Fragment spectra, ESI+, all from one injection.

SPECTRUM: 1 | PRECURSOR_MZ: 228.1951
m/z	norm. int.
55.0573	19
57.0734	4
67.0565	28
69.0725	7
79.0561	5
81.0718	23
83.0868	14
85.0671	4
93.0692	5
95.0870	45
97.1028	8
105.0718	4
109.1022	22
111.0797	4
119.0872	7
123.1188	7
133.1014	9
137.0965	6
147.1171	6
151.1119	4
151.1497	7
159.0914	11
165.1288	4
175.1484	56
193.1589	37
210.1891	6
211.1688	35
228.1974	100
Composition C13H26NO2+; not identified further. Retention time: 190 s.

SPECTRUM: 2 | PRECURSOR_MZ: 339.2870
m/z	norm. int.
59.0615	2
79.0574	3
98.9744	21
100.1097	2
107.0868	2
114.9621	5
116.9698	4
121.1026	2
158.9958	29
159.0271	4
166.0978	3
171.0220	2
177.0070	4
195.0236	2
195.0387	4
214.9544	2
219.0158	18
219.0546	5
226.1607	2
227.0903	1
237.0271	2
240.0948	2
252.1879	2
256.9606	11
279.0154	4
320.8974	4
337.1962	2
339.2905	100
Tentative composition C21H39O3+. A better scan would help confirm this. Retention time: 192 s.

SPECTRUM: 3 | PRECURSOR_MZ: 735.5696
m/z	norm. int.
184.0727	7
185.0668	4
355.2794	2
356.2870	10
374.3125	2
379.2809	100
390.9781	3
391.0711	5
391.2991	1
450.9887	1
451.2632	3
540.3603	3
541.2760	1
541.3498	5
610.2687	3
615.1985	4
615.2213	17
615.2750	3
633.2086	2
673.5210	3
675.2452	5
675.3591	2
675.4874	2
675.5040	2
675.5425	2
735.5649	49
Likely the lipid MG 18:1 (C21H40O4, [2M+Na]+). Another ion of the same compound would help confirm this. Confidence 0.85. Retention time: 194 s.

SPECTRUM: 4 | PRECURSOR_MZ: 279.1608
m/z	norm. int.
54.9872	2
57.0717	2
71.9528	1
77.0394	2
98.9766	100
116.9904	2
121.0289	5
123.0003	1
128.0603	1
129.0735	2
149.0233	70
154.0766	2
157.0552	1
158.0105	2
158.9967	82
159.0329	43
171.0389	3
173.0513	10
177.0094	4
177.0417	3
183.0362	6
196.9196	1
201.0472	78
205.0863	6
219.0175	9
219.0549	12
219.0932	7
Probably not a sample metabolite as such: calcium adduct ion, CaC10H27N2O4+. Confidence 0.73. Retention time: 200 s.

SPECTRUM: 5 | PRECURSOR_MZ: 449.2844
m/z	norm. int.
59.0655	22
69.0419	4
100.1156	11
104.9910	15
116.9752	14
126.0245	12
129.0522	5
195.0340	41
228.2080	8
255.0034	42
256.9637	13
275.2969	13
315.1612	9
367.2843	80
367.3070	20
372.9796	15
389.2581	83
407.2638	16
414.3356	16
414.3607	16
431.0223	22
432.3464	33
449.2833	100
Tentative composition C20H38N6NaO4+. Retention time: 201 s.

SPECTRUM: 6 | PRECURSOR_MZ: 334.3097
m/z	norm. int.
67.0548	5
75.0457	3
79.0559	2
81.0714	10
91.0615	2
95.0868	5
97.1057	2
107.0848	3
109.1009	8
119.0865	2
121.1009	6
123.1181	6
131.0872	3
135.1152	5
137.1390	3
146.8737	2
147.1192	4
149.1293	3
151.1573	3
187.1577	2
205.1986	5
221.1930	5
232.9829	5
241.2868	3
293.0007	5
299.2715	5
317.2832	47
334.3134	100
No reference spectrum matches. Candidate ion formulas, none certain: C22H40NO+ (33% of fragment height). The first would be C22H39NO as [M+H]+. Mass differences fit NH3 to 317.2832. Fragments with one fitting formula: 121.1009 C9H13+, 119.0865 C9H11+, 109.1009 C8H13+, 107.0848 C8H11+, 67.0548 C5H7+. Retention time: 203 s.

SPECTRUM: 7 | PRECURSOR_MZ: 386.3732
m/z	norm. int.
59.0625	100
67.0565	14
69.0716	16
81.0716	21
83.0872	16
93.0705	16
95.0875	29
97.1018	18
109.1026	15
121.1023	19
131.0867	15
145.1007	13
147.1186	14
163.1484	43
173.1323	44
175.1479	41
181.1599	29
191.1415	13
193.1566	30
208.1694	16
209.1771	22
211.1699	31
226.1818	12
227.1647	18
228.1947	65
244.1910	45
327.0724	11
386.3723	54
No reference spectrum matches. No confident formula. Fragments with one fitting formula: 173.1323 C13H17+, 163.1484 C12H19+, 145.1007 C11H13+, 97.1018 C7H13+, 93.0705 C7H9+. Retention time: 203 s.

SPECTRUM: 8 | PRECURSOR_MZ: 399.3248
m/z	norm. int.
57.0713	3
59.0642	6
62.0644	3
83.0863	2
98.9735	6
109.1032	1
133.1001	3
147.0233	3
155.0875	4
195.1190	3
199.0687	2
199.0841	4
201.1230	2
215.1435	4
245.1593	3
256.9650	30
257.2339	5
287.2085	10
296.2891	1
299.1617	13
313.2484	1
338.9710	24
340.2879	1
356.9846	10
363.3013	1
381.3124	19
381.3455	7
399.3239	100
Tentative composition C27H43O2+. Retention time: 208 s.

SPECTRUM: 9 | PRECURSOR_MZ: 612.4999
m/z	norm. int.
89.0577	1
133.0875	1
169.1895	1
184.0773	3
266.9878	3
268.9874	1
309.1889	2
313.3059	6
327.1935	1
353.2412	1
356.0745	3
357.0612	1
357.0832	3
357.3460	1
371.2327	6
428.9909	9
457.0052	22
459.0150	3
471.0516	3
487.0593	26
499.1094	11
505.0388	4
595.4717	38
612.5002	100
Tentative composition C32H70NO9+. A better scan would help confirm this. Retention time: 209 s.

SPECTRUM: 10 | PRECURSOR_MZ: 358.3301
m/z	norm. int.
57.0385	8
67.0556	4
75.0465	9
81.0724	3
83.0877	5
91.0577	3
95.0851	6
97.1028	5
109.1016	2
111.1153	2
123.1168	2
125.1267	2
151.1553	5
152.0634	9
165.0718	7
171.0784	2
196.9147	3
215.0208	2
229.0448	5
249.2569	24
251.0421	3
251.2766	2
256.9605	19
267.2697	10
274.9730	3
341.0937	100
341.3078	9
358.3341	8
Composition C21H44NO3+; not identified further. Another ion of the same compound would help confirm this. Much of the strong signal is not assigned to this ion. Retention time: 218 s.

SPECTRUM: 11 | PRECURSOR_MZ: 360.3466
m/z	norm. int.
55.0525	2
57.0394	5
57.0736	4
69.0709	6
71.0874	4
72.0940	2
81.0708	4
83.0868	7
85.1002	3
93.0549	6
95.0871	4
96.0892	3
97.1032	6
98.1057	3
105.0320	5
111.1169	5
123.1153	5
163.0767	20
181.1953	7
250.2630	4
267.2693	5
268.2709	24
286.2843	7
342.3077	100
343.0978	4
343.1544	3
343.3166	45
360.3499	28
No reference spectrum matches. No confident formula. Fragments with one fitting formula: 93.0549 C3H9O3+, 69.0709 C5H9+. Retention time: 218 s.

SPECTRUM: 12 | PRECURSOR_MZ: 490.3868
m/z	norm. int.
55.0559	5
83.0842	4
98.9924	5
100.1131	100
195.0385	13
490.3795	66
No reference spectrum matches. Candidate ion formulas, none certain: C30H52NO4+ (50% of fragment height). Fragments with one fitting formula: 100.1131 C6H14N+. Retention time: 219 s.

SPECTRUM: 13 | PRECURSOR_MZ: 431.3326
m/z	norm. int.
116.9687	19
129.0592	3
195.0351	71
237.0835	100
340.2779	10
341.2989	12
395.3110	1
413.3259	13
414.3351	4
Tentative composition C24H47O6+. Much of the strong signal is not assigned to this ion. Retention time: 221 s.

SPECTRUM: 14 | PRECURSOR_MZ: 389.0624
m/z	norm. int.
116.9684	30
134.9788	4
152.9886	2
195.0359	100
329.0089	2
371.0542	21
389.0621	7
Possibly a dimer of the ion at 195.0359. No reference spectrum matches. No confident formula. Mass differences fit H2O to 371.0542. Retention time: 239 s.

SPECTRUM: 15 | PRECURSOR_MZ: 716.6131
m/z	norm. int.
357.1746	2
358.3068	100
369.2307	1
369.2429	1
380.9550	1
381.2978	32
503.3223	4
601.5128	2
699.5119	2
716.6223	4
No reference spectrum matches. Candidate ion formulas, none certain: C45H82NO5+ (76% of fragment height). Retention time: 240 s.

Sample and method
Species: Mus musculus
Material: sciatic nerve
Genotype: db/+ heterozygote
Time: 36 weeks of age
Method: QTOF positive mode
Treatment: control diet
Strain: BKS (C57BLKS/J)
Data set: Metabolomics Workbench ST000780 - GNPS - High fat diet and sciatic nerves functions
